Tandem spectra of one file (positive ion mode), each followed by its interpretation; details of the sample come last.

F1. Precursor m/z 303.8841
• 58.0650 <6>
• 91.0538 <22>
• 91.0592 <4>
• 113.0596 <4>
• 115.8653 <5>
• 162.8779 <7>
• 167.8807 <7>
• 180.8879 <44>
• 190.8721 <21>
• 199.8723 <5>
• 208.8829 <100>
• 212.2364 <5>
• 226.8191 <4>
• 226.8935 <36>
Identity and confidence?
Likely inorganic or metal-containing ion. Elutes at 679 s.

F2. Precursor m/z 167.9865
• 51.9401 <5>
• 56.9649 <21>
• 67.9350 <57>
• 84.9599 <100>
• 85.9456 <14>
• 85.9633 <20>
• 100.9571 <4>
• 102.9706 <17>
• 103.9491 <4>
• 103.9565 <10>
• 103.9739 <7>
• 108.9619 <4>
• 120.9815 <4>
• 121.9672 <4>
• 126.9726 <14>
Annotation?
Likely inorganic or metal-containing ion. Elutes at 686 s.

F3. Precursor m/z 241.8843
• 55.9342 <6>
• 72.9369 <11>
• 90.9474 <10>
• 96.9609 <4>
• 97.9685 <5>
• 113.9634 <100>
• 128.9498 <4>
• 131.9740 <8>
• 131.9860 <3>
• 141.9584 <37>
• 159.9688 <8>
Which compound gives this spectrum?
Likely inorganic or metal-containing ion. Elutes at 687 s.

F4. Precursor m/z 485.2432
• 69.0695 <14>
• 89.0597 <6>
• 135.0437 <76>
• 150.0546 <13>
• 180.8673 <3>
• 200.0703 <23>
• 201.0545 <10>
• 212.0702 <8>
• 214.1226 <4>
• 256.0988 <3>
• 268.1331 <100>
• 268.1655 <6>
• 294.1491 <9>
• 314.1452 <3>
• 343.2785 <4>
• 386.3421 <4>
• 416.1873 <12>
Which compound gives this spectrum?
Small ions: 89.0597 C4H9O2+, 69.0695 C5H9+. Formula candidates: C30H33N2O4+ (score 0.39, explains 87%). Elutes at 693 s.

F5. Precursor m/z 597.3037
• 79.0538 <11> = C6H7+
• 81.0332 <5> = C5H5O+
• 81.0695 <50> = C6H9+
• 83.0851 <17> = C6H11+
• 91.0541 <7> = C7H7+
• 93.0694 <14> = C7H9+
• 95.0852 <46> = C7H11+
• 97.1009 <8> = C7H13+
• 98.0605 <4>
• 98.9839 <14> = H4O4P+
• 105.0692 <4> = C8H9+
• 107.0850 <13> = C8H11+
• 109.1007 <21> = C8H13+
• 119.0851 <8> = C9H11+
• 121.1010 <9> = C9H13+
• 123.1171 <9> = C9H15+
• 133.1007 <9> = C10H13+
• 135.0437 <7> = C8H7O2+
• 135.1170 <9> = C10H15+
• 145.9717 <4>
• 147.1166 <8> = C11H15+
• 155.0097 <11> = C3H8O5P+
• 163.1478 <5> = C12H19+
• 263.2373 <6> = C18H31O+
• 337.2732 <100> = C21H37O3+
• 536.3726 <4>
What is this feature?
A weak lead: LPI 18:2, C27H49O12P, [M+H]+. Elutes at 698 s.

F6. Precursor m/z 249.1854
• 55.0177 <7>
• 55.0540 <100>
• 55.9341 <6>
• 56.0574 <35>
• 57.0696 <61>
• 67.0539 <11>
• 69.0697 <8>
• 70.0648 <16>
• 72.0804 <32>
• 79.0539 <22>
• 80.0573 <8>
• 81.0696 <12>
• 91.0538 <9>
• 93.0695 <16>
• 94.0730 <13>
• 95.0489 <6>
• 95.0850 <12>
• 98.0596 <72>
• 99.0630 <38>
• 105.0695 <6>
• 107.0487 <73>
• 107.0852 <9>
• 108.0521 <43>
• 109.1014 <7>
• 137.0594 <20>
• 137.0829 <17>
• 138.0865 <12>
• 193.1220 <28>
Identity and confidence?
Precursor loses C4H8 to 193.1220. Small ions: 109.1014 C8H13+, 107.0852 C8H11+, 107.0487 C7H7O+, 105.0695 C8H9+, 95.0850 C7H11+, 95.0489 C6H7O+, 93.0695 C7H9+, 91.0538 C7H7+, 81.0696 C6H9+, 79.0539 C6H7+, 72.0804 C4H10N+, 70.0648 C4H8N+, 69.0697 C5H9+, 67.0539 C5H7+, 57.0696 C4H9+, 55.0540 C4H7+, 55.0177 C3H3O+. Possible markers: 70.0648 (proline immonium). Elutes at 711 s.

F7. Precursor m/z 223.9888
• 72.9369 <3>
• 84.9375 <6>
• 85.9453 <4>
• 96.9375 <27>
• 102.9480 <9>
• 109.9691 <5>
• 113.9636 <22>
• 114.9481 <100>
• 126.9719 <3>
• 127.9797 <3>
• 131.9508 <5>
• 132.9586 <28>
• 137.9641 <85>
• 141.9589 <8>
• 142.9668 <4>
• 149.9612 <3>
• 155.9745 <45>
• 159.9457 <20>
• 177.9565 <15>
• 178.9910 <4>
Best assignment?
Likely inorganic or metal-containing ion. Elutes at 721 s.

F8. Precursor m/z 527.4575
• 81.0695 <27> = C6H9+
• 89.0593 <5>
• 93.0695 <8> = C7H9+
• 95.0851 <15> = C7H11+
• 107.0853 <8> = C8H11+
• 109.1007 <11> = C8H13+
• 121.1008 <100> = C9H13+
• 123.1167 <6> = C9H15+
• 135.1167 <11> = C10H15+
• 149.1323 <39> = C11H17+
• 205.1951 <100> = C15H25+
• 264.2332 <5>
Which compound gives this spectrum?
Tentative composition C34H59N2O2+. Elutes at 724 s.
Possible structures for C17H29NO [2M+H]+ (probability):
- CC(=O)NC1(C)CCC(C(C)=CC=CC(C)C)CC1: 6%
- CC(=O)NC12CCCC(C)(CCC3C1CC3(C)C)C2: 4%
- not listed: 90%

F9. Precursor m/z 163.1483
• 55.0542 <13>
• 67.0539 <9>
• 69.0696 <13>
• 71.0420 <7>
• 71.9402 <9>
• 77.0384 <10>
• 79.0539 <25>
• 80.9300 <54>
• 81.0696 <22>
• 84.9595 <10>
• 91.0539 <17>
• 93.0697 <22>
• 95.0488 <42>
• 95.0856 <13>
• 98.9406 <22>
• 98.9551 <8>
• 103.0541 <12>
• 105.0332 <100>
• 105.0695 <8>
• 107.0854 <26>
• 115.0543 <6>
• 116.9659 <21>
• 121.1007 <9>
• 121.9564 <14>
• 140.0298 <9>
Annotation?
Tentative composition C12H19+. Much of the strong signal is not assigned to this ion. Elutes at 724 s.

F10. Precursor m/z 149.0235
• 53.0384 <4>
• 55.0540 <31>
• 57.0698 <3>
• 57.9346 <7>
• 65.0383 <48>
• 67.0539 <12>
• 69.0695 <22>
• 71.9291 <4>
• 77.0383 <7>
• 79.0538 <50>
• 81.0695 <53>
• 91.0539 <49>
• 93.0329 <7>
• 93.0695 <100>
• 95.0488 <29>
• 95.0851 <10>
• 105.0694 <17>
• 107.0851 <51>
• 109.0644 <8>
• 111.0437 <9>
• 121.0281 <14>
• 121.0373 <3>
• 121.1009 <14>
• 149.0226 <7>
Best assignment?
Tentative composition C8H5O3+. Much of the strong signal is not assigned to this ion. Elutes at 725 s.

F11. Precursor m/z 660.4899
• 85.1009 <15> = C6H13+
• 87.0436 <11> = C4H7O2+
• 89.0593 <100> = C4H9O2+
• 91.0405 <5>
• 133.0856 <28> = C6H13O3+
• 139.0859 <5>
• 177.1105 <7>
• 204.9394 <5>
• 216.7896 <5>
• 387.0412 <4>
• 504.3817 <6>
• 512.3323 <5>
Identity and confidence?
Tentatively CCCCCCCCCCOCCOCCOCCOCCOCCOCCOCCOCCOCCOCCOCCO or a related isomer (C32H66O12, [M+NH4]+). Elutes at 729 s.
Possible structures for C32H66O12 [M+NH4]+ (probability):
- CCCCCCCCCCOCCOCCOCCOCCOCCOCCOCCOCCOCCOCCOCCO: 57%
- not listed: 43%

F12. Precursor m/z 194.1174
• 56.0492 <4> = C3H6N+
• 58.0649 <43> = C3H8N+
• 70.9414 <3>
• 73.9868 <3>
• 83.9500 <3>
• 107.0487 <40> = C7H7O+
• 135.0437 <100> = C8H7O2+
What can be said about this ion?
Tentatively (4-carboxyphenyl)methyl-trimethylazanium, C[N+](C)(C)Cc1ccc(C(=O)O)cc1 or a related isomer (C11H16NO2, [M]+). Elutes at 734 s.
Possible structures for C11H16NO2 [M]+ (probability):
- (4-carboxyphenyl)methyl-trimethylazanium, C[N+](C)(C)Cc1ccc(C(=O)O)cc1: 35%
- (3-carboxyphenyl)methyl-trimethylazanium, C[N+](C)(C)Cc1cccc(C(=O)O)c1: 6%
- not listed: 59%

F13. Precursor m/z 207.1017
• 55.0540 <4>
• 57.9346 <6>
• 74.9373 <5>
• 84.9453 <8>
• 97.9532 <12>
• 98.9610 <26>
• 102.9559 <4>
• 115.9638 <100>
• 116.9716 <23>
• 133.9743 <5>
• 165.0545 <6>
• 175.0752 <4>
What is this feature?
Tentative composition C12H15O3+. This spectrum alone may not be enough to confirm it. Much of the strong signal is not assigned to this ion. Elutes at 755 s.

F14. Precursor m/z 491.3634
• 70.0649 <6> = C4H8N+
• 72.0805 <35> = C4H10N+
• 98.0597 <100> = C5H8NO+
• 126.0908 <6> = C7H12NO+
• 251.1432 <6> = C18H19O+
• 293.2260 <6> = C22H29+
• 321.2200 <10> = C23H29O+
Annotation?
Tentative composition C32H47N2O2+. Elutes at 766 s.

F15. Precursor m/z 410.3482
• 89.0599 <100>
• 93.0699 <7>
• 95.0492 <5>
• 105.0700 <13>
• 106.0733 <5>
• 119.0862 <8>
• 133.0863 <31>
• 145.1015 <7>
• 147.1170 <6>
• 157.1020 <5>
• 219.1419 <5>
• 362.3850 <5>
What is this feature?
Small ions: 147.1170 C11H15+, 105.0700 C8H9+, 93.0699 C7H9+, 89.0599 C4H9O2+. Possible markers: 89.0599 (polyethylene glycol unit). Elutes at 770 s.

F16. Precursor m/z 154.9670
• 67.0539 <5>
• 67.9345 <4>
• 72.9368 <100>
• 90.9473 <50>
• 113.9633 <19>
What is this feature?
Likely inorganic or metal-containing ion. Elutes at 773 s.

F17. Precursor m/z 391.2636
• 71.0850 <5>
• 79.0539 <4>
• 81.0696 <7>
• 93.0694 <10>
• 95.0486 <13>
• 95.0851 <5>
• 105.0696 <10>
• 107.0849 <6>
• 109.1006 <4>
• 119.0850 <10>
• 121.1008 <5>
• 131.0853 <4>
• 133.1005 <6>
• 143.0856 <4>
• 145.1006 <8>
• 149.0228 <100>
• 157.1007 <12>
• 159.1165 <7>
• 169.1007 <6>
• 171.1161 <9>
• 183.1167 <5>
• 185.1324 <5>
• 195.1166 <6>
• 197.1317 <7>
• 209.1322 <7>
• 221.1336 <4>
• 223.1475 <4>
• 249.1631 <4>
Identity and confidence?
Composition C27H35O2+; not identified further. This ion alone may not settle the call. Much of the strong signal is not assigned to this ion. Elutes at 777 s.

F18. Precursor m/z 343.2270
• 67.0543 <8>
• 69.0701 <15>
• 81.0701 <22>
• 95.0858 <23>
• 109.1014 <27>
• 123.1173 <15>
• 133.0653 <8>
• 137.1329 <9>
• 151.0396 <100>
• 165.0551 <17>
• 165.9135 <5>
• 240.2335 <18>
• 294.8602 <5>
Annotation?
Small ions: 109.1014 C8H13+, 95.0858 C7H11+, 81.0701 C6H9+, 69.0701 C5H9+, 67.0543 C5H7+. Elutes at 779 s.

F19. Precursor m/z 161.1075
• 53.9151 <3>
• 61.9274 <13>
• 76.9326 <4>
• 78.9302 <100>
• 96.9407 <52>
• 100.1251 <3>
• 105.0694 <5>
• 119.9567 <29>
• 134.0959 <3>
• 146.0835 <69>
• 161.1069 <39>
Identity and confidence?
C10H13N2+; most likely C10H12N2 as [M+H]+. No structure assigned. Much of the strong signal is not assigned to this ion. Elutes at 782 s.

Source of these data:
Organism or sample type: Piper arboreum
Method: Orbitrap ID-X, LC-MS/MS
Dataset: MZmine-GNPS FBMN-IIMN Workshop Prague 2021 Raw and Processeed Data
